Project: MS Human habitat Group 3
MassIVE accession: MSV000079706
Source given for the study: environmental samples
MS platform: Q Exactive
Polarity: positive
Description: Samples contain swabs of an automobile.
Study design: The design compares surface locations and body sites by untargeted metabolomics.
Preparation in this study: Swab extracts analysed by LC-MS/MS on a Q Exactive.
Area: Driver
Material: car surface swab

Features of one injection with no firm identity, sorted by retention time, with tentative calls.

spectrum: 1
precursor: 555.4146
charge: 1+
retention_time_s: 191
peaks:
- [114.0916, 1000, "C6H12NO+"]
- [115.0951, 74]
- [209.1653, 80, "C12H21N2O+"]
- [227.1750, 86, "C12H23N2O2+"]
- [228.1592, 466, "C12H22NO3+"]
- [245.1860, 89, "C12H25N2O3+"]
- [340.2594, 84, "C18H34N3O3+"]
- [341.2497, 280]
- [342.2464, 72]
- [358.2693, 105, "C18H36N3O4+"]
- [453.3437, 69, "C24H45N4O4+"]
- [454.3265, 142, "C24H44N3O5+"]
- [537.4014, 84, "C29H53N4O5+ (loss of H2O)"]
- [555.4117, 459, "precursor"]
Likely formula C29H54N4O6 ([M+H]+, ion C29H55N4O6+).
Chance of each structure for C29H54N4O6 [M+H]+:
  CCCCC(=O)NCCCCCC(=O)NCCCCCC(=O)NCCCCCC(=O)NCCCCCC(=O)O (in silico) 0.16
  not listed 0.84

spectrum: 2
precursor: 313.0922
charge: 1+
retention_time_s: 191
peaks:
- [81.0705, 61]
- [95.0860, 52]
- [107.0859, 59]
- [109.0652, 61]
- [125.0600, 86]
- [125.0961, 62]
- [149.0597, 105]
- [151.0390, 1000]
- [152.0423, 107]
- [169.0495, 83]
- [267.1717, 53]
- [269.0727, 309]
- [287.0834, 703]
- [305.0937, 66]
Ion formula C14H17O8+; adduct and structure open. Much of the strong signal is not assigned to this ion.

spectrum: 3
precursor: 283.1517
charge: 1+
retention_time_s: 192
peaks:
- [93.0704, 201, "C7H9+"]
- [95.0495, 191, "C6H7O+"]
- [95.0860, 228, "C7H11+"]
- [99.0445, 431, "C5H7O2+"]
- [107.0494, 1000, "C7H7O+"]
- [107.0859, 190, "C8H11+"]
- [108.0528, 184]
- [114.0916, 681]
- [121.0286, 238, "C7H5O2+"]
- [163.1117, 245, "C11H15O+"]
- [219.1382, 184]
- [227.1278, 213, "C12H19O4+ (loss of CH5NaO)"]
- [247.1329, 186]
- [265.1432, 324]
Tentative composition C13H24NaO5+. The call may need more than this one scan.

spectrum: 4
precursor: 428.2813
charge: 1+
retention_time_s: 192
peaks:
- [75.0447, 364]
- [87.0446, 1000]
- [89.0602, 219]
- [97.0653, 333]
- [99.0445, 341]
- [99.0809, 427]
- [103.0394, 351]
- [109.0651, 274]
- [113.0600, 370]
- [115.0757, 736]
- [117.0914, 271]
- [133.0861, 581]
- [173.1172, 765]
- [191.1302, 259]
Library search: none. No confident formula. By mass alone: 117.0914 C6H13O2+, 115.0757 C6H11O2+, 113.0600 C6H9O2+, 109.0651 C7H9O+, 103.0394 C4H7O3+, 99.0809 C6H11O+, 99.0445 C5H7O2+, 97.0653 C6H9O+, 89.0602 C4H9O2+, 87.0446 C4H7O2+, 75.0447 C3H7O2+. Often a marker: 89.0602 (polyethylene glycol unit); isomers are possible.

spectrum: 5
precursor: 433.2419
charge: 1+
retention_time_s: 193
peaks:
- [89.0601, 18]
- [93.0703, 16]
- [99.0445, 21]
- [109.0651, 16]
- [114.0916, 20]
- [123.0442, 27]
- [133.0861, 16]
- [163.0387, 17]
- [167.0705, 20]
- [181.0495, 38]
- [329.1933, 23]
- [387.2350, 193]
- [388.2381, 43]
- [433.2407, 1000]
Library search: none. No confident formula. By mass alone: 123.0442 C7H7O2+, 114.0916 C6H12NO+, 109.0651 C7H9O+, 99.0445 C5H7O2+, 93.0703 C7H9+, 89.0601 C4H9O2+.

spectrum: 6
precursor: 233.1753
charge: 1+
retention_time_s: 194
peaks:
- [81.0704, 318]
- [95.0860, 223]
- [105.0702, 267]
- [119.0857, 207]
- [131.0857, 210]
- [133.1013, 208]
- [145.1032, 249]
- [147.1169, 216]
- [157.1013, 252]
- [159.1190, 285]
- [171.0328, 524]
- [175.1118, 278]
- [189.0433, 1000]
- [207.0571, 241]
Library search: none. No confident formula.

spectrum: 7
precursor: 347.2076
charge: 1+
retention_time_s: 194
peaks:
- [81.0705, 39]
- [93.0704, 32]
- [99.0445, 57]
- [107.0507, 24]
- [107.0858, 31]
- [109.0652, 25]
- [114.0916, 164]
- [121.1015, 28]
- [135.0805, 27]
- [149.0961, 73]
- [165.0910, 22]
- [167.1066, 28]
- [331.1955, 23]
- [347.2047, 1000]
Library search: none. Ranked ion formulas (unconfirmed): C18H27N4O3+, score 0.26. By mass alone: 149.0961 C10H13O+, 135.0805 C9H11O+, 121.1015 C9H13+, 114.0916 C6H12NO+, 109.0652 C7H9O+, 107.0858 C8H11+, 99.0445 C5H7O2+, 93.0704 C7H9+, 81.0705 C6H9+.

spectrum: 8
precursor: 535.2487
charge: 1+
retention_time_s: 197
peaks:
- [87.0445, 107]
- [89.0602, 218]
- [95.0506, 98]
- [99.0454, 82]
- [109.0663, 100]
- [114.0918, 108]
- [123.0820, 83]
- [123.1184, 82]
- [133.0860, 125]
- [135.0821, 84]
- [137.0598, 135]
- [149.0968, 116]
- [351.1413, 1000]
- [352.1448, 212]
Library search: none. No confident formula. By mass alone: 149.0968 C10H13O+, 114.0918 C6H12NO+, 89.0602 C4H9O2+, 87.0445 C4H7O2+. Often a marker: 89.0602 (polyethylene glycol unit); isomers are possible.

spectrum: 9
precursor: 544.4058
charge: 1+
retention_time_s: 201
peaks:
- [75.0447, 532, "C3H7O2+"]
- [97.0653, 174, "C6H9O+"]
- [99.0809, 260, "C6H11O+"]
- [113.0600, 286, "C6H9O2+"]
- [115.0757, 749, "C6H11O2+"]
- [117.0913, 491, "C6H13O2+"]
- [133.0860, 1000]
- [173.1173, 658, "C9H17O3+"]
- [175.1330, 141, "C9H19O3+"]
- [191.1278, 581, "C9H19O4+"]
- [249.1695, 265, "C12H25O5+"]
- [307.2113, 151]
- [499.3477, 265, "C24H51O10+ (loss of C2H7N)"]
- [500.3506, 93]
Likely formula C26H54O10 ([M+NH4]+, ion C26H58NO10+).

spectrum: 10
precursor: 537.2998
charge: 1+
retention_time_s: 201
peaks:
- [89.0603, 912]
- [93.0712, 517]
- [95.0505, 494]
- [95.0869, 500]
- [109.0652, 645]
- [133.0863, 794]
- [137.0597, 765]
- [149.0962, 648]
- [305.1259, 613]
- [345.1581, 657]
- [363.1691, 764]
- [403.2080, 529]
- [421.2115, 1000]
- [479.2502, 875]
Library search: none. No confident formula. By mass alone: 149.0962 C10H13O+, 109.0652 C7H9O+, 89.0603 C4H9O2+. Often a marker: 89.0603 (polyethylene glycol unit); isomers are possible.

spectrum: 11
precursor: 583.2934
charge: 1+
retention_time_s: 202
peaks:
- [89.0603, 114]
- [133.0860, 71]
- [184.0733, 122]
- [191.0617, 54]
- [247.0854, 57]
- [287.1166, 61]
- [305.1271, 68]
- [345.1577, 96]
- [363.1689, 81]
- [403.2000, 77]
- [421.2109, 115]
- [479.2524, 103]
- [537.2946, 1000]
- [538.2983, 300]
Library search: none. No confident formula. By mass alone: 89.0603 C4H9O2+.

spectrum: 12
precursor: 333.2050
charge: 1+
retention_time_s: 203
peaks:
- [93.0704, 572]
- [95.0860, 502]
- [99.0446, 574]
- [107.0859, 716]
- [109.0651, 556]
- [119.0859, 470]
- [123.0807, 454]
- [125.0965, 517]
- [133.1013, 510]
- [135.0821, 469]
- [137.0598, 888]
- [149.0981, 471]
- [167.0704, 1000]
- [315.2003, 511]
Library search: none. No confident formula. By mass alone: 125.0965 C8H13O+, 123.0807 C8H11O+, 119.0859 C9H11+, 109.0651 C7H9O+, 107.0859 C8H11+, 99.0446 C5H7O2+, 95.0860 C7H11+, 93.0704 C7H9+.

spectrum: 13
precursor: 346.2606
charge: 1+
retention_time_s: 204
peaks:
- [107.0860, 335, "C8H11+"]
- [109.1015, 268, "C8H13+"]
- [125.0962, 298, "C8H13O+"]
- [127.1119, 410, "C8H15O+"]
- [143.0719, 320]
- [155.1067, 347, "C9H15O2+"]
- [174.1025, 362]
- [181.0494, 338]
- [193.1588, 578]
- [201.1146, 263]
- [211.1692, 926, "C13H23O2+"]
- [275.2005, 350, "C18H27O2+ (loss of H9NO3)"]
- [293.2108, 531, "C18H29O3+ (loss of 2 H2O + NH3)"]
- [311.2215, 1000, "C18H31O4+ (loss of H2O + NH3)"]
Likely formula C18H32O5 ([M+NH4]+, ion C18H36NO5+).

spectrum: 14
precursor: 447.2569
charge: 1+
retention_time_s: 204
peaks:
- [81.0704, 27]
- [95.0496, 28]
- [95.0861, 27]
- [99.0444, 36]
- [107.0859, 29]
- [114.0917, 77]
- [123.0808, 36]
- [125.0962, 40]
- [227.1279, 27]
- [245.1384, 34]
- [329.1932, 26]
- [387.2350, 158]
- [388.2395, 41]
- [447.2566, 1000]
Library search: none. No confident formula. Precursor loses C2H4O2 to 387.2350. By mass alone: 125.0962 C8H13O+, 123.0808 C8H11O+, 114.0917 C6H12NO+, 107.0859 C8H11+, 99.0444 C5H7O2+, 95.0861 C7H11+, 95.0496 C6H7O+, 81.0704 C6H9+.

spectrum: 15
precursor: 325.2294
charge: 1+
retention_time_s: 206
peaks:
- [75.0447, 174]
- [84.0813, 151, "C5H10N+"]
- [86.0970, 1000, "C5H12N+"]
- [91.0547, 651, "C7H7+ benzyl/tropylium"]
- [97.0653, 147, "C6H9O+"]
- [99.0445, 139]
- [99.0808, 141, "C6H11O+"]
- [115.0756, 213]
- [123.0806, 166, "C8H11O+"]
- [133.0861, 260]
- [183.1017, 166]
- [205.1225, 143]
- [233.1649, 448, "C14H21N2O+ (loss of C7H8)"]
- [325.2280, 500, "precursor"]
[M]+ of C21H29N2O, probably Denatonium, CC[N+](CC)(CC(=O)Nc1c(C)cccc1C)Cc1ccccc1.
Chance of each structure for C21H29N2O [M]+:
  Denatonium, CC[N+](CC)(CC(=O)Nc1c(C)cccc1C)Cc1ccccc1 0.79
  not listed 0.21
